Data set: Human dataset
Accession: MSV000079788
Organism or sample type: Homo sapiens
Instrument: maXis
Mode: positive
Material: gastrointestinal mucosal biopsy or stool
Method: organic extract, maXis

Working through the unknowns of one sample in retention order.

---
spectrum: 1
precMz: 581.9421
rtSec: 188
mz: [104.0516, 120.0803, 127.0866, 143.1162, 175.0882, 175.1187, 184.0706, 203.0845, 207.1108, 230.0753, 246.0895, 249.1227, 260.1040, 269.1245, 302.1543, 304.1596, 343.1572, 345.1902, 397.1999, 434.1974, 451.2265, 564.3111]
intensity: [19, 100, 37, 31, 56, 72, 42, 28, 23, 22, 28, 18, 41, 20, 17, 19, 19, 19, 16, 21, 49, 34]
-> Small ions: 127.0866 C6H11N2O+, 120.0803 C8H10N+. Commonly read as 120.0803 (phenylalanine immonium), though other structures fit.

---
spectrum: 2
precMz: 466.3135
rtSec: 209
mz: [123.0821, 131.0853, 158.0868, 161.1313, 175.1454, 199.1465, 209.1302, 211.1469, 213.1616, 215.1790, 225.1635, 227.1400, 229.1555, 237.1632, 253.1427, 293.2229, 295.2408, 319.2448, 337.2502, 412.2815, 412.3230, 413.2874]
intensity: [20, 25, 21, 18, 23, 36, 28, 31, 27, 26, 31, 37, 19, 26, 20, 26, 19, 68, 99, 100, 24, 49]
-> Likely glycocholic acid, CC(CCC(=O)NCC(=O)O)C1CCC2C3C(O)CC4CC(O)CCC4(C)C3CC(O)C12C or a close isomer (C26H43NO6, [M+H]+).

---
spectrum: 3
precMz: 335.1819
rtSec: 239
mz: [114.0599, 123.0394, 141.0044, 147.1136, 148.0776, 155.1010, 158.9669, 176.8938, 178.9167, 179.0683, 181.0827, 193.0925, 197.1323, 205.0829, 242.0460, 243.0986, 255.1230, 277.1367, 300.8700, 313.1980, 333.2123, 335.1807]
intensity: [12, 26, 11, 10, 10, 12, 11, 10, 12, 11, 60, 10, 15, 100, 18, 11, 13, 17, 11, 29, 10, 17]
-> Ion formula probably C17H28NaO5+.

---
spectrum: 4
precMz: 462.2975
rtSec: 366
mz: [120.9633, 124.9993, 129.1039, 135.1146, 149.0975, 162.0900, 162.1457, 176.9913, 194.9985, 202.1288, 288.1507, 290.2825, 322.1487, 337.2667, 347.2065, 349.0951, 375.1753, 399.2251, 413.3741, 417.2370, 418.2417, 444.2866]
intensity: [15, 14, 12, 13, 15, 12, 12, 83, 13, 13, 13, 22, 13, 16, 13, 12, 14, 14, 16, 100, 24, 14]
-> Ion formula probably C23H45NO6P+. A better scan would help confirm this. Some main peaks are unassigned, so the spectrum may be mixed.

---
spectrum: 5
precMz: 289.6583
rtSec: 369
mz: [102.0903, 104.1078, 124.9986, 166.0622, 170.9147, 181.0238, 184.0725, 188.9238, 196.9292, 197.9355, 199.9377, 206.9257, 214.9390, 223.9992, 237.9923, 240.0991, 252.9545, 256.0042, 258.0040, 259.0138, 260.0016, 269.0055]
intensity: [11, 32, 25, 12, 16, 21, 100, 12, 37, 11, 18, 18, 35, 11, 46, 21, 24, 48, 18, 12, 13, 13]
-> Not annotated.

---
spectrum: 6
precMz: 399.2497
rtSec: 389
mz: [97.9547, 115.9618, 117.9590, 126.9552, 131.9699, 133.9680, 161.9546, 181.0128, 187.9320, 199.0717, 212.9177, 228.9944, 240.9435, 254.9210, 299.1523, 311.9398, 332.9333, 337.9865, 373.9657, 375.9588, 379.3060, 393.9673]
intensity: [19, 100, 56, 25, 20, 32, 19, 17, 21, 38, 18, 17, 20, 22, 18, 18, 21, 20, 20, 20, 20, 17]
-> Ion formula probably C18H40O7P+. Some main peaks are unassigned, so the spectrum may be mixed.

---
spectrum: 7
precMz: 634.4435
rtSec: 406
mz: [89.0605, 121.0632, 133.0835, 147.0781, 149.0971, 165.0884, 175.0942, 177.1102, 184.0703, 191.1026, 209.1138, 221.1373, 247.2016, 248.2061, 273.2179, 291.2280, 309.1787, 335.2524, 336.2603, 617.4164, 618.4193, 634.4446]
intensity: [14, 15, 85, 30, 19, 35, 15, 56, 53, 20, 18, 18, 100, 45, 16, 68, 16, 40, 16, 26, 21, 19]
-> Losses from the precursor: NH3 to 617.4164.

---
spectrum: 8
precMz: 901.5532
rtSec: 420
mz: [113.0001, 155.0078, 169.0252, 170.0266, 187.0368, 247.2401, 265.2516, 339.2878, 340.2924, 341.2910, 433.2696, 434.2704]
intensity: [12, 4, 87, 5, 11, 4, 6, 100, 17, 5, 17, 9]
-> Ion formula probably C44H87O14P2+. This ion alone may not settle the call.
Fragment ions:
m/z 113.0001 CH6O4P+
m/z 169.0252 C4H10O5P+
m/z 187.0368 C4H12O6P+
m/z 247.2401 C18H31+
m/z 265.2516 C18H33O+
m/z 339.2878 C21H39O3+
m/z 433.2696 C22H42O6P+

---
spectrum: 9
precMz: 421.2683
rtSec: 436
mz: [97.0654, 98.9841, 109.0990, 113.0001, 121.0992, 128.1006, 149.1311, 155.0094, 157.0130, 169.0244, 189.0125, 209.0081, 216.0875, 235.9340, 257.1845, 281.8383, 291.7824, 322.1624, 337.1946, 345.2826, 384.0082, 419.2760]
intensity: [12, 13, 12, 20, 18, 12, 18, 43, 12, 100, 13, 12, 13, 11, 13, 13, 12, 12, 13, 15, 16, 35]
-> Small ions: 157.0130 C6H5O5+, 149.1311 C11H17+, 97.0654 C6H9O+.

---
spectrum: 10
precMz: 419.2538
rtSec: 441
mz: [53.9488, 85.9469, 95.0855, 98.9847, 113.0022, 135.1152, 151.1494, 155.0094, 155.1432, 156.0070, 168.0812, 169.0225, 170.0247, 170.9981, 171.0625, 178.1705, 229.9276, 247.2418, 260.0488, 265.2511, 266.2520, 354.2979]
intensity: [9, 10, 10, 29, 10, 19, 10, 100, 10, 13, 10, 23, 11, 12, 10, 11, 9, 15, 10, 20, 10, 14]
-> Ion formula probably C21H40O6P+.
Structure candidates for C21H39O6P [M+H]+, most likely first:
0.23 CPA(18:1(9Z)/0:0), CCCCCCCCC=CCCCCCCCC(=O)OCC1COP(=O)(O)O1
0.07 CPA(18:1(11Z)/0:0), CCCCCCC=CCCCCCCCCCC(=O)OCC1COP(=O)(O)O1
0.70 not listed
Fragment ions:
m/z 95.0855 C7H11+
m/z 98.9847 H4O4P+
m/z 155.0094 C3H8O5P+
m/z 155.1432 C10H19O+
m/z 247.2418 C18H31+
m/z 265.2511 C18H33O+

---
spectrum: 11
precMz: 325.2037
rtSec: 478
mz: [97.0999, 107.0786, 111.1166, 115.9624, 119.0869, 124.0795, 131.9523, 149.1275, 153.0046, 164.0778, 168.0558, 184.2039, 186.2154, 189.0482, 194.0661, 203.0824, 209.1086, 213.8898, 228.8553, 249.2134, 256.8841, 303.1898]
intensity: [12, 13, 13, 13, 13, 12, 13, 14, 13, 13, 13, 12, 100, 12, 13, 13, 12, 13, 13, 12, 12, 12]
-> Small ions: 111.1166 C8H15+.

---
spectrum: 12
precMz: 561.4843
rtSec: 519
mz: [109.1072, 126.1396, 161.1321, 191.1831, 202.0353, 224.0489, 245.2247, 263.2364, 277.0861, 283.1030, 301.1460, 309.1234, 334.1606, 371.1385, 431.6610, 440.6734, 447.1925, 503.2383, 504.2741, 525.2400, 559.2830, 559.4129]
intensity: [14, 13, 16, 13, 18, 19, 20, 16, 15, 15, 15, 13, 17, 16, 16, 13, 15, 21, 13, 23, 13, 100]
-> The ion is C36H65O4+. A better scan would help confirm this. Some main peaks are unassigned, so the spectrum may be mixed.

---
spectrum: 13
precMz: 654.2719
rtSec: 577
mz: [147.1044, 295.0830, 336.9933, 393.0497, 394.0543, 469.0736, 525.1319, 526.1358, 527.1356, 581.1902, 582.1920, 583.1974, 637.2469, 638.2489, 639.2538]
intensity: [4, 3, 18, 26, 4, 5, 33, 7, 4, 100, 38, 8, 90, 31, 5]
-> Losses from the precursor: NH3 to 637.2469.

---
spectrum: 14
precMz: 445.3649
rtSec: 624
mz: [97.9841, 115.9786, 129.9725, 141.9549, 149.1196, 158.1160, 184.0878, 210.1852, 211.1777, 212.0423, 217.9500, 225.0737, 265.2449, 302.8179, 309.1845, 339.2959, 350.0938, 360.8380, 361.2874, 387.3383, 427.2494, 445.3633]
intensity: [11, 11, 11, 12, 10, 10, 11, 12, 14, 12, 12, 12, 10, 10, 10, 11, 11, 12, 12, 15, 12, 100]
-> Ion formula probably C29H49O3+. A better scan would help confirm this. Some main peaks are unassigned, so the spectrum may be mixed.

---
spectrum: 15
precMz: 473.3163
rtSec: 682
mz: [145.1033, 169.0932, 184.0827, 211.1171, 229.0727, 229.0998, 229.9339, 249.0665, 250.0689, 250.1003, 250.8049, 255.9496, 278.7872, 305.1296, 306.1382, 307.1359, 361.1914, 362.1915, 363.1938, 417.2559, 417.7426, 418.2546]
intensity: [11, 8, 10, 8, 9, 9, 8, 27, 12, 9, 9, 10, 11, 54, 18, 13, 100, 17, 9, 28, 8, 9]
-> Ion formula probably C29H46O3P+.
Fragment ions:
m/z 229.0998 C18H13+
m/z 249.0665 C13H14O3P+
m/z 305.1296 C17H22O3P+
m/z 306.1382 C17H23O3P+•
m/z 361.1914 C21H30O3P+
m/z 417.2559 C25H38O3P+ loss of C4H8

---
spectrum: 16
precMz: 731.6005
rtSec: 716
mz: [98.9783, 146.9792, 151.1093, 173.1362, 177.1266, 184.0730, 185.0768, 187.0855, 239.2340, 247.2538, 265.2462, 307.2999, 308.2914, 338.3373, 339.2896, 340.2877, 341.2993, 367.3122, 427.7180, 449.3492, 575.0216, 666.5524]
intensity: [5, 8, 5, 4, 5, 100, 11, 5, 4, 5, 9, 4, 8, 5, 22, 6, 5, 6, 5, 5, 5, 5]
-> Ion formula probably C41H84N2O6P+.
Fragment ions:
m/z 177.1266 C12H17O+
m/z 184.0730 C5H15NO4P+
m/z 187.0855 C11H11N2O+
m/z 307.2999 C21H39O+
m/z 449.3492 C23H50N2O4P+
